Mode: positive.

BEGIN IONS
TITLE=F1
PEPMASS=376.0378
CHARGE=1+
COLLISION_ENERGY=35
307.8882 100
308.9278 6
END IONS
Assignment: Best ion formula, uncertain: C15H17Cl3N3O2+. This scan alone may not settle the call. Some main peaks are unassigned, so the spectrum may be mixed. Observed at 46.4 min.

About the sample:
Study organism: Cucurbita maxima
Mass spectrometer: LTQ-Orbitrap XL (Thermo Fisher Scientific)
Sample: tissue: fruit; treatment: raw; isolate: KDRI2022_SE67_CM0001; organism: Cucurbita maxima
Study: LC-MS analysis of boiled squash
